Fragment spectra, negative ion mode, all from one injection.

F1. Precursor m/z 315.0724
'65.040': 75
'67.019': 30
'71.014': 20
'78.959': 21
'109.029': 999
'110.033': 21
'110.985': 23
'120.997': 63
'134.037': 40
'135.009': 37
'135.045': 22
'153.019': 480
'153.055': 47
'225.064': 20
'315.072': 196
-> Tentatively 2,3-dihydroxybenzoic acid 3-O-glucoside, O=C(O)c1cccc(OC2OC(CO)C(O)C(O)C2O)c1O or a related isomer (C13H16O9, [M-H]-). Confidence 0.51.
Candidates for C13H16O9 [M-H]-, with the chance of each: 2,3-dihydroxybenzoic acid 3-O-glucoside, O=C(O)c1cccc(OC2OC(CO)C(O)C(O)C2O)c1O (0.18); Protocatechuic acid 3-glucoside, O=C(O)c1ccc(O)c(OC2OC(CO)C(O)C(O)C2O)c1 (0.09); Protocatechuic acid 4-O-beta-glucoside, O=C(O)c1ccc(OC2OC(CO)C(O)C(O)C2O)c(O)c1 (0.06); none of these (0.67)
Assigned peaks: 315.072 C13H15O9- precursor; 153.055 C8H9O3- loss of C5H6O6; 153.019 C7H5O4- loss of C6H10O5; 109.029 C6H5O2-; 65.040 C5H5-

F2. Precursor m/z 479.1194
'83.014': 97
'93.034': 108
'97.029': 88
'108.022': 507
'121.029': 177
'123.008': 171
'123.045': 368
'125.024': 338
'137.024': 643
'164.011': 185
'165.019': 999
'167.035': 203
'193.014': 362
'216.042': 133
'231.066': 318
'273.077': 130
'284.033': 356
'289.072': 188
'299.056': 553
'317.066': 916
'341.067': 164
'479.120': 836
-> Tentatively COc1cc(OC2OC(CO)C(O)C(O)C2O)cc2c1C(=O)C(O)C(c1ccc(O)c(O)c1)O2 or a related isomer (C22H24O12, [M-H]-). Confidence 0.51.
Assigned peaks: 479.120 C22H23O12- precursor; 341.067 C18H13O7- loss of C4H10O5; 317.066 C16H13O7- loss of C6H10O5; 299.056 C16H11O6- loss of C6H12O6; 289.072 C15H13O6- loss of C7H10O6; 284.033 C15H8O6-•; 273.077 C15H13O5-; 231.066 C13H11O4-; 216.042 C12H8O4-•; 193.014 C9H5O5-; 167.035 C8H7O4-; 165.019 C8H5O4-; 137.024 C7H5O3-; 125.024 C6H5O3-; 123.045 C7H7O2-; 121.029 C7H5O2-; 108.022 C6H4O2-•; 97.029 C5H5O2-; 93.034 C6H5O-; 83.014 C4H3O2-

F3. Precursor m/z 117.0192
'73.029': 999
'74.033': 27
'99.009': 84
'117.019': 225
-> Likely Succinic acid, O=C(O)CCC(=O)O (C4H6O4, [M-H]-). Confidence 0.73.
Candidates for C4H6O4 [M-H]-, with the chance of each: Succinic acid, O=C(O)CCC(=O)O (0.73); none of these (0.27)
Assigned peaks: 117.019 C4H5O4- precursor; 99.009 C4H3O3- loss of H2O; 73.029 C3H5O2- loss of CO2

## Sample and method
Mass spectrometer: Q Exactive Orbitrap
